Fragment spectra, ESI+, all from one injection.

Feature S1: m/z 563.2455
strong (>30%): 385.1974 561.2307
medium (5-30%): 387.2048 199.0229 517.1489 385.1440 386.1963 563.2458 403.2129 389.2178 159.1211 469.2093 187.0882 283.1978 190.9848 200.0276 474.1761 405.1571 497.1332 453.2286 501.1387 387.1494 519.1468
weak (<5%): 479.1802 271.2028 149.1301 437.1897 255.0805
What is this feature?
Ion formula probably C27H40NaO11+. A better scan would help confirm this. Confidence 0.74. RT 4.0 min.
Assigned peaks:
- 563.2458: precursor
- 469.2093: C23H33O10+ (C4H7NaO lost)
- 405.1571: C21H25O8+ (C6H15NaO3 lost)

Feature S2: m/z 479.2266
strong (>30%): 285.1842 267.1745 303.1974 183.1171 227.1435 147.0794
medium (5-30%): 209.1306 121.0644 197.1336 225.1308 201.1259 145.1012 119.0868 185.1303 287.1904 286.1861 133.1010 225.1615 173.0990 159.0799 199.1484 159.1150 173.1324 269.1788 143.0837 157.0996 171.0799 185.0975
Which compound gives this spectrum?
Ion formula probably C25H35O9+. Confidence 0.77. RT 3.9 min.
Assigned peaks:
- 303.1974: C19H27O3+ (C6H8O6 lost)
- 285.1842: C19H25O2+ (C6H10O7 lost)
- 267.1745: C19H23O+
- 227.1435: C16H19O+
- 225.1615: C17H21+
- 225.1308: C9H21O6+
- 209.1306: C16H17+
- 201.1259: C14H17O+
- 199.1484: C15H19+
- 197.1336: C15H17+
- 185.1303: C14H17+
- 185.0975: C13H13O+
- 183.1171: C14H15+
- 173.1324: C13H17+
- 171.0799: C12H11O+
- 159.1150: C12H15+
- 159.0799: C11H11O+
- 157.0996: C12H13+
- 147.0794: C10H11O+
- 145.1012: C11H13+
- 143.0837: C11H11+
- 133.1010: C10H13+
- 121.0644: C8H9O+
- 119.0868: C9H11+

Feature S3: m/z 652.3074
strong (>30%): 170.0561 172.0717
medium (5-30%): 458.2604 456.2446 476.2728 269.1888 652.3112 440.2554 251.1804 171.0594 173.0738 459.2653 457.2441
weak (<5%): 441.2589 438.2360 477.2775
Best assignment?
Precursor loses C6H8O6 to 476.2728. Formula candidates: C31H46N3O12+, score 0.18. RT 3.5 min.

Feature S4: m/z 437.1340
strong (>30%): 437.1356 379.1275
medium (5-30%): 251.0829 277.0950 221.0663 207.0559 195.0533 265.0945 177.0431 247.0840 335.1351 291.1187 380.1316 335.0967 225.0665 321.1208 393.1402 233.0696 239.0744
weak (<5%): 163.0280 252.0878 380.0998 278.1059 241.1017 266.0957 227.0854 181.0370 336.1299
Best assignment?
Reads as metal adduct ion. Confidence 0.59. RT 2.9 min.

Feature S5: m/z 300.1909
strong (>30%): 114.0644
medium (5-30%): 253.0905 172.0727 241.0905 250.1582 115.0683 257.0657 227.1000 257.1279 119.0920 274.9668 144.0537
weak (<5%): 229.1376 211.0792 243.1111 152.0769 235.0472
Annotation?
C14H26N3O4+; most likely C14H25N3O4 as [M+H]+. No structure assigned. A better scan would help confirm this. Confidence 0.78. RT 3.4 min.
Possible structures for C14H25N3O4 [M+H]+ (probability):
- Ala-Ile-Pro, CCC(C)C(NC(=O)C(C)N)C(=O)N1CCCC1C(=O)O (14%)
- Ala-Leu-Pro, CC(C)CC(NC(=O)C(C)N)C(=O)N1CCCC1C(=O)O (10%)
- Leu-Ala-Pro, CC(C)CC(N)C(=O)NC(C)C(=O)N1CCCC1C(=O)O (10%)
- Ile-Ala-Pro, CCC(C)C(N)C(=O)NC(C)C(=O)N1CCCC1C(=O)O (7%)
- something else (59%)
Assigned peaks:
- 227.1000: C10H15N2O4+ (C4H11N lost)
- 144.0537: C8H6N3+ (C6H20O4 lost)
- 114.0644: C4H8N3O+ (C10H18O3 lost)

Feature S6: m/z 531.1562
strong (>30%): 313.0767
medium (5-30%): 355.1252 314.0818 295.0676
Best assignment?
Precursor loses C6H8O6 to 355.1252. Formula candidates: C20H27N4O13+, score 0.09. RT 5.2 min.

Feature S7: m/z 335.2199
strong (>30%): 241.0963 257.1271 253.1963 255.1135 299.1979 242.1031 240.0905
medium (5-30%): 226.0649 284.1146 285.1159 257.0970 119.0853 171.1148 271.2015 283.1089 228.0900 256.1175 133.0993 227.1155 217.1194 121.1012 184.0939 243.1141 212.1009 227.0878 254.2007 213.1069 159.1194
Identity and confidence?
Ion formula probably C20H31O4+. Much of the strong signal is not assigned to this ion. RT 3.8 min.

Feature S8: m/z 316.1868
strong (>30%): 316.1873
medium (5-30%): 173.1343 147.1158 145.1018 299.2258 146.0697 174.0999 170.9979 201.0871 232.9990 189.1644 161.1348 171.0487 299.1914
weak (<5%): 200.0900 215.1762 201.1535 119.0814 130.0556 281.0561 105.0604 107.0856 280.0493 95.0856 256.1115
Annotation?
Composition C17H27NNaO3+; not identified further. This ion alone may not settle the call. RT 4.5 min.

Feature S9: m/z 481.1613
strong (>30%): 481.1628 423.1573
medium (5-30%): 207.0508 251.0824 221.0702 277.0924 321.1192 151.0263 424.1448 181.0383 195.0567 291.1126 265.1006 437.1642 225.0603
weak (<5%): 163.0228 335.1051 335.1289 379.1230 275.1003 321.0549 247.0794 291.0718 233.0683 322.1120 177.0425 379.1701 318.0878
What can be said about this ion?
Reads as metal adduct ion. Confidence 0.63. RT 3.0 min.

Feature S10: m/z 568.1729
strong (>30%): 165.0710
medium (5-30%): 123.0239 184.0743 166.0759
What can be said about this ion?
Formula candidates: C22H36NO12P2+, score 0.09. RT 3.9 min.

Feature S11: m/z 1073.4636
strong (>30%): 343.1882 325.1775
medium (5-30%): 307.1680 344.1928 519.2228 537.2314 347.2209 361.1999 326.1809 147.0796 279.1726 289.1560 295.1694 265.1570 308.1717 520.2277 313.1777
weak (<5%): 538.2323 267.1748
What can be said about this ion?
C54H73O22+; most likely C27H36O11 as [2M+H]+. No structure assigned. This ion alone may not settle the call. Confidence 0.73. RT 3.7 min.
Assigned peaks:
- 361.1999: C21H29O5+
- 347.2209: C21H31O4+
- 343.1882: C21H27O4+
- 325.1775: C21H25O3+
- 313.1777: C20H25O3+
- 307.1680: C21H23O2+
- 295.1694: C20H23O2+
- 289.1560: C21H21O+
- 279.1726: C20H23O+
- 267.1748: C19H23O+
- 265.1570: C19H21O+
- 147.0796: C10H11O+

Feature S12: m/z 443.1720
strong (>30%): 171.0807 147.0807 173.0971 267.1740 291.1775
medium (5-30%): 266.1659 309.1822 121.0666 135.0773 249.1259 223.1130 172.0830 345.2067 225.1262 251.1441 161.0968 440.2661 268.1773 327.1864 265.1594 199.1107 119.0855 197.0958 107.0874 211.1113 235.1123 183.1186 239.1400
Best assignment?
Formula candidates: C22H27N4O4S+, score 0.08. RT 3.7 min.

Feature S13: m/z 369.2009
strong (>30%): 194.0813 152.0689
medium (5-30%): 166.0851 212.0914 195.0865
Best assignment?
Formula candidates: C18H29N2O6+, score 0.27. RT 3.7 min.

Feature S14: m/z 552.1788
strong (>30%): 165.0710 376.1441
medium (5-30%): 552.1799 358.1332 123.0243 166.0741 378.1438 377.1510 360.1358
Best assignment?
[M+H]+ of C27H31ClFNO8; a weak lead is Haloperidol glucuronide, O=C(CCCN1CCC(OC2OC(C(=O)O)C(O)C(O)C2O)(c2ccc(Cl)cc2)CC1)c1ccc(F)cc1 or something close to it. Confidence 0.53. RT 3.6 min.
Possible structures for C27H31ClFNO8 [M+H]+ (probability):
- Haloperidol glucuronide, O=C(CCCN1CCC(OC2OC(C(=O)O)C(O)C(O)C2O)(c2ccc(Cl)cc2)CC1)c1ccc(F)cc1 (53%)
- something else (47%)

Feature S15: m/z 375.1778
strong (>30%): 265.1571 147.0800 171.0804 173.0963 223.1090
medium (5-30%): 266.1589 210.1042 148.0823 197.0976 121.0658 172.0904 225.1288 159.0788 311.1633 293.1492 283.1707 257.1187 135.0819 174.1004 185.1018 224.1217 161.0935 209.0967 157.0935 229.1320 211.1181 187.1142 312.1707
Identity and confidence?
C21H27O6+; most likely C21H26O6 as [M+H]+. No structure assigned. Confidence 0.84. RT 4.4 min.
Possible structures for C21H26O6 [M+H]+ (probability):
- CC12C=CC(=O)C=C1CCC1C2C(O)CC2(C)C1CC(O)C2(O)C(=O)C=O (9%)
- 16alpha,17,21-Trihydroxy-pregna-1,4-diene-3,11,20-trione, CC12C=CC(=O)C=C1CCC1C2C(=O)CC2(C)C1CC(O)C2(O)C(=O)CO (8%)
- CC12C=CC(=O)C=C1CCC1C2C(O)CC2(C)C1CC1OC(O)C(=O)C12O (6%)
- CC12C=CC(=O)C=C1CCC1C2C(O)CC2(C)C1CCC2(OC=O)C(=O)O (6%)
- CC12C=CC(=O)C=C1CCC1C2C(O)CC2(C)C1CCC2(O)C(=O)C(=O)O (in silico) (3%)
- something else (68%)
Assigned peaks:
- 311.1633: C20H23O3+ (CH2O2 + H2O lost)
- 283.1707: C19H23O2+ (C2H4O4 lost)
- 265.1571: C19H21O+ (C2H6O5 lost)
- 257.1187: C16H17O3+ (C5H10O3 lost)
- 225.1288: C16H17O+ (C5H10O5 lost)
- 223.1090: C16H15O+ (C5H12O5 lost)
- 211.1181: C8H19O6+ (C13H8 lost)
- 209.0967: C15H13O+ (C6H14O5 lost)
- 197.0976: C14H13O+ (C7H14O5 lost)
- 173.0963: C12H13O+
- 171.0804: C12H11O+
- 159.0788: C11H11O+
- 147.0800: C10H11O+
- 135.0819: C9H11O+
- 121.0658: C8H9O+

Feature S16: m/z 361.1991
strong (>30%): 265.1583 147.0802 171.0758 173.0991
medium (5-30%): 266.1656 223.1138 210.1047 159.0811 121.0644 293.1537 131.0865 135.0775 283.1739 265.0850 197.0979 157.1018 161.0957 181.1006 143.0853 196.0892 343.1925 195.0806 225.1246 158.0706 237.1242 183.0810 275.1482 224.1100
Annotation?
C21H29O5+; most likely C21H28O5 as [M+H]+. No structure assigned. Confidence 0.85. RT 4.5 min.
Assigned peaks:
- 343.1925: C21H27O4+ (H2O lost)
- 293.1537: C20H21O2+ (CH8O3 lost)
- 265.1583: C19H21O+ (C2H8O4 lost)
- 225.1246: C16H17O+ (C5H12O4 lost)
- 197.0979: C14H13O+ (C7H16O4 lost)
- 195.0806: C14H11O+ (C7H18O4 lost)
- 183.0810: C13H11O+ (C8H18O4 lost)
- 181.1006: C14H13+ (C7H16O5 lost)
- 161.0957: C11H13O+
- 159.0811: C11H11O+
- 157.1018: C12H13+
- 147.0802: C10H11O+
- 143.0853: C11H11+
- 131.0865: C10H11+
- 121.0644: C8H9O+

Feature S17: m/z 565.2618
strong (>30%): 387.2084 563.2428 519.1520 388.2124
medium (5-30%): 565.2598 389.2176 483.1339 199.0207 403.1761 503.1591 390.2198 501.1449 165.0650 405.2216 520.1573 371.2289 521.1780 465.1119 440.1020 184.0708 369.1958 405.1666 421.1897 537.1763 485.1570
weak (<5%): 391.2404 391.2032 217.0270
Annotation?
Composition C27H42NaO11+; not identified further. A better scan would help confirm this. RT 3.9 min.

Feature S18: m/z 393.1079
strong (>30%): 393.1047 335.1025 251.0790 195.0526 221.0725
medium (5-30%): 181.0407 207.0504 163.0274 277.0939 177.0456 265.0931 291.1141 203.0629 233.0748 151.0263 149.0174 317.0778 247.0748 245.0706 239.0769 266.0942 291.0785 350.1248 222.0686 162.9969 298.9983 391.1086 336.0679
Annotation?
Reads as metal adduct ion. Confidence 0.66. RT 2.7 min.

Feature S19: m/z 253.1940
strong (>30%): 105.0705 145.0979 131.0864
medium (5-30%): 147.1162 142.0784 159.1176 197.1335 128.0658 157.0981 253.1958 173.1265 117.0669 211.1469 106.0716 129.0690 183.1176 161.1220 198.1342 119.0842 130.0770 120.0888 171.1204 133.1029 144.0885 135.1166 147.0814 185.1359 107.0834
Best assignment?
Ion formula probably C19H25+. Confidence 0.62. RT 4.1 min.
Assigned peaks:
- 253.1958: precursor
- 211.1469: C16H19+ (C3H6 lost)
- 197.1335: C15H17+ (C4H8 lost)
- 183.1176: C14H15+ (C5H10 lost)
- 159.1176: C12H15+ (C7H10 lost)
- 147.1162: C11H15+ (C8H10 lost)
- 135.1166: C10H15+ (C9H10 lost)
- 131.0864: C10H11+ (C9H14 lost)
- 129.0690: C10H9+ (C9H16 lost)
- 119.0842: C9H11+ (C10H14 lost)
- 105.0705: C8H9+ (C11H16 lost)

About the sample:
Source given for the study: animalia
Acquired on: maXis
Preparation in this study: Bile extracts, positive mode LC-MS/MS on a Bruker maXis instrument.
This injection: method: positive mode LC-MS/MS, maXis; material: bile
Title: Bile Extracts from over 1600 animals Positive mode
